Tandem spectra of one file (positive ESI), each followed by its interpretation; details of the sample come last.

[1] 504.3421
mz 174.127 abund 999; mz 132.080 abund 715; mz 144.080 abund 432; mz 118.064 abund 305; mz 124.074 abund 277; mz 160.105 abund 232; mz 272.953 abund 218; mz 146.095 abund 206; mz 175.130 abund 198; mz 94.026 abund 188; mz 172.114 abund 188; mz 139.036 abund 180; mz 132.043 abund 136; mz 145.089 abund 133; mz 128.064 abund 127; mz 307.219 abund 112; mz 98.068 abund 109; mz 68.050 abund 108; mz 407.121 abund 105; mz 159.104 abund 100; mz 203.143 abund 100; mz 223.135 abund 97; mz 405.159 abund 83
By mass alone: 174.127 C12H16N+, 144.080 C10H10N+, 132.080 C9H10N+, 68.050 C4H6N+. Eluted at 56 s.

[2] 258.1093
mz 104.106 abund 999 = C5H14NO+; mz 124.999 abund 559 = C2H6O4P+; mz 157.098 abund 440; mz 129.070 abund 361; mz 120.081 abund 352 = C8H10N+; mz 216.112 abund 320; mz 231.064 abund 313; mz 60.081 abund 274 = C3H10N+; mz 243.102 abund 267; mz 186.089 abund 259 = C5H17NO4P+ loss of C3H4O2; mz 199.052 abund 231; mz 129.880 abund 214; mz 86.096 abund 198 = C5H12N+; mz 57.070 abund 198 = C4H9+; mz 244.100 abund 144; mz 222.018 abund 118; mz 156.889 abund 80; mz 222.088 abund 52 = C8H17NO4P+ loss of 2 H2O; mz 206.025 abund 47; mz 217.108 abund 41
Tentative composition C8H21NO6P+. Eluted at 58 s.

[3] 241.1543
mz 241.153 abund 999 = precursor; mz 58.065 abund 329 = C3H8N+; mz 196.098 abund 238 = C10H14NO3+ loss of C2H7N; mz 84.080 abund 131 = C5H10N+; mz 157.043 abund 91; mz 86.097 abund 88 = C5H12N+; mz 114.035 abund 68; mz 178.110 abund 60 = C10H14N2O+•; mz 138.109 abund 59; mz 150.066 abund 57; mz 100.112 abund 53 = C6H14N+; mz 197.131 abund 46; mz 141.049 abund 45; mz 129.908 abund 43; mz 183.146 abund 40; mz 128.106 abund 40 = C7H14NO+; mz 126.092 abund 39 = C7H12NO+; mz 185.909 abund 38; mz 98.096 abund 30 = C6H12N+; mz 197.830 abund 29; mz 200.058 abund 25; mz 114.064 abund 25; mz 168.076 abund 25; mz 169.115 abund 22; mz 146.949 abund 20; mz 79.053 abund 19; mz 213.159 abund 19 = C11H21N2O2+ loss of CO; mz 157.076 abund 16 = C10H9N2+ loss of C2H12O3
Tentative composition C12H21N2O3+. Eluted at 60 s.

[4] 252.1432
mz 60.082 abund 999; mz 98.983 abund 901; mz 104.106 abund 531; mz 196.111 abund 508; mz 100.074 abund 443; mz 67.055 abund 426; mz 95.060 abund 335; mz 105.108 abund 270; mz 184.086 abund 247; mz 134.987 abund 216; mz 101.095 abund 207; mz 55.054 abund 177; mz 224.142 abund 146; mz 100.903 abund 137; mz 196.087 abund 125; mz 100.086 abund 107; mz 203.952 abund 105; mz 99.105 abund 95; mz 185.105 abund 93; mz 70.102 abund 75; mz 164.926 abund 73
By mass alone: 100.086 C4H10N3+, 95.060 C5H7N2+, 67.055 C5H7+, 55.054 C4H7+. Eluted at 61 s.

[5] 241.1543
mz 241.153 abund 999 = precursor; mz 73.028 abund 513 = C3H5O2+; mz 116.071 abund 356 = C5H10NO2+; mz 179.082 abund 286 = C9H11N2O2+ loss of C3H10O; mz 68.049 abund 252 = C4H6N+; mz 185.036 abund 194; mz 60.078 abund 161; mz 206.902 abund 142; mz 196.097 abund 87 = C10H14NO3+ loss of C2H7N; mz 148.088 abund 41
Tentative composition C12H21N2O3+. Eluted at 108 s.

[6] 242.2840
mz 57.070 abund 999 = C4H9+; mz 85.100 abund 562 = C6H13+; mz 71.085 abund 403 = C5H11+; mz 58.072 abund 175; mz 83.083 abund 125; mz 149.069 abund 102; mz 59.072 abund 102; mz 141.049 abund 86; mz 55.055 abund 65 = C4H7+; mz 147.092 abund 58; mz 84.958 abund 54; mz 209.873 abund 53; mz 125.082 abund 47; mz 242.285 abund 46 = precursor
Composition C16H36N+; not identified further. This scan alone may not settle the call. Eluted at 121 s.

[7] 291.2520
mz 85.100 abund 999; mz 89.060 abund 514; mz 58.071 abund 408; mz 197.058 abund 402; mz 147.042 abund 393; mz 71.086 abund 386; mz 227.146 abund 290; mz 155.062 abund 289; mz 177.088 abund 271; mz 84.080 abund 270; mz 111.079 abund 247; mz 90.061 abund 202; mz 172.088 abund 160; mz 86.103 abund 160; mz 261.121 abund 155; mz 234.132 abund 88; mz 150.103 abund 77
By mass alone: 89.060 C4H9O2+, 84.080 C5H10N+. Possible markers: 89.060 (polyethylene glycol unit), 84.080 (lysine or pipecolate immonium). Eluted at 127 s.

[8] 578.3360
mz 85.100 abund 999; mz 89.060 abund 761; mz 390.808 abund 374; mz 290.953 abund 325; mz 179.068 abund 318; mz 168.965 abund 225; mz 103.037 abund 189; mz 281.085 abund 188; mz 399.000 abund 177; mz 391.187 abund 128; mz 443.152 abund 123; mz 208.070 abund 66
By mass alone: 89.060 C4H9O2+, 85.100 C6H13+. Possible markers: 89.060 (polyethylene glycol unit). Eluted at 195 s.

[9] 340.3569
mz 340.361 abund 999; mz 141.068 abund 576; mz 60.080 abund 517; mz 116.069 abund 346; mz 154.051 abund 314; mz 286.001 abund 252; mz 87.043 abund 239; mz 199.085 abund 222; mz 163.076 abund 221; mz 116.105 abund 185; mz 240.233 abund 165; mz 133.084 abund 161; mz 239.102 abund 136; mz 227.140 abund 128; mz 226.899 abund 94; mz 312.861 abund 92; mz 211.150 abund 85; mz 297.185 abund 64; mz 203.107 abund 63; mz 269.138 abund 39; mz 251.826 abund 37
By mass alone: 60.080 C3H10N+. Eluted at 204 s.

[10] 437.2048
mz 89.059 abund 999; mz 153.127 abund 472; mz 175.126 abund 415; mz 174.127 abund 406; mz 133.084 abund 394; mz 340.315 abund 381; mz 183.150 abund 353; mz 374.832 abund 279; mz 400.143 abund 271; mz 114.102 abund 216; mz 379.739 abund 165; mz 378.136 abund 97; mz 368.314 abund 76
By mass alone: 174.127 C12H16N+, 114.102 C5H12N3+, 89.059 C4H9O2+. Possible markers: 89.059 (polyethylene glycol unit). Eluted at 208 s.

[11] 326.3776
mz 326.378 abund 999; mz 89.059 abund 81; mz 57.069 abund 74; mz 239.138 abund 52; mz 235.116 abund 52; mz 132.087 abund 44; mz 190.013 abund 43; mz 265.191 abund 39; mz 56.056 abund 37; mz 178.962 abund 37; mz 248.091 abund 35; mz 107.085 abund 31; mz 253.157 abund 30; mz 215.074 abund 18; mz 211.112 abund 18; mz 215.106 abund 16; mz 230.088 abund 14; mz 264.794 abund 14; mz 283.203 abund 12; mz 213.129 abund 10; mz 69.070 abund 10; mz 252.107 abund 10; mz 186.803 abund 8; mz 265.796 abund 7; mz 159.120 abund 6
Tentative composition C22H48N+. This scan alone may not settle the call. Eluted at 250 s.

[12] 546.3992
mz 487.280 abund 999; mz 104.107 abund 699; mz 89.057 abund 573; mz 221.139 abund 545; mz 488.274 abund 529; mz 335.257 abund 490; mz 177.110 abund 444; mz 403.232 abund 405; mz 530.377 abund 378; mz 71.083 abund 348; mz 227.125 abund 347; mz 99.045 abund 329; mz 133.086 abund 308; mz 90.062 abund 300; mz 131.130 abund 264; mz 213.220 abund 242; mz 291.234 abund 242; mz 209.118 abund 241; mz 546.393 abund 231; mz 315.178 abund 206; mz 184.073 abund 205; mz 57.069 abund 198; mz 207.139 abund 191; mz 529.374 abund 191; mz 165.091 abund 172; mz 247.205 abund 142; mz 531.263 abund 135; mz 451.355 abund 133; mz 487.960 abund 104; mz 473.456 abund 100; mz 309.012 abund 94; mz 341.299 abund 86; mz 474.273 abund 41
Tentative composition C29H56NO8+. Eluted at 255 s.

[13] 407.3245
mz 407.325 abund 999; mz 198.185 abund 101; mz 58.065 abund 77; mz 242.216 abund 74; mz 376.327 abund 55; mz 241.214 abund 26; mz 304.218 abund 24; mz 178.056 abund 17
Composition C22H44N2NaO3+; not identified further. Another ion of the same compound would help confirm this. Eluted at 297 s.

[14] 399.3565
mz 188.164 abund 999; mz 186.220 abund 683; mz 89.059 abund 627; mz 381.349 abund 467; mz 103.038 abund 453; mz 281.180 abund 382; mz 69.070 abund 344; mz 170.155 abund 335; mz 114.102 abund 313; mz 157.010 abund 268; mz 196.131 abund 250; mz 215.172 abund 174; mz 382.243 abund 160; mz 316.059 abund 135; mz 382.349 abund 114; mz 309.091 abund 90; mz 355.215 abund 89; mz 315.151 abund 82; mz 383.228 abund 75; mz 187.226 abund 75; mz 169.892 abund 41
By mass alone: 114.102 C5H12N3+, 89.059 C4H9O2+, 69.070 C5H9+. Possible markers: 89.059 (polyethylene glycol unit). Eluted at 327 s.

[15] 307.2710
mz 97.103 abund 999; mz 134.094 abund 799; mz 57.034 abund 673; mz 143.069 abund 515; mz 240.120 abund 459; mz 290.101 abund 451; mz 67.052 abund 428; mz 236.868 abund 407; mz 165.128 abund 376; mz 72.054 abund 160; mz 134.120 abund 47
Composition C17H36N2NaO+; not identified further. Another ion of the same compound would help confirm this. Eluted at 331 s.

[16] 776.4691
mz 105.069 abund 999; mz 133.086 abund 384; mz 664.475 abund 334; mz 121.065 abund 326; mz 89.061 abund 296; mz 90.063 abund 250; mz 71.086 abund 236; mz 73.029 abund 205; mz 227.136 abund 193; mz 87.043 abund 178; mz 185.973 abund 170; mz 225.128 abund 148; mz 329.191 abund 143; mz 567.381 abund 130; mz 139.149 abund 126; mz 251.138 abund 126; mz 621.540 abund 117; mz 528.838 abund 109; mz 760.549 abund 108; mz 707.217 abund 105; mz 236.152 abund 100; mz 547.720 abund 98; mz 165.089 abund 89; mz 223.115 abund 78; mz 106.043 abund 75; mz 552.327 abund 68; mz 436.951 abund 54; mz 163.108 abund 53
By mass alone: 139.149 C10H19+, 133.086 C6H13O3+, 105.069 C8H9+, 87.043 C4H7O2+, 71.086 C5H11+. Possible markers: 133.086 (polyethylene glycol unit). Eluted at 334 s.

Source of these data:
Organism: Tunicata
Mass spectrometer: 6545 Q-TOF LC/MS
Preparation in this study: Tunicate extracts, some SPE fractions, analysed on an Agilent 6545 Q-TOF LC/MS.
Method: Agilent 6545 Q-TOF LC/MS
Material: tunicate
Data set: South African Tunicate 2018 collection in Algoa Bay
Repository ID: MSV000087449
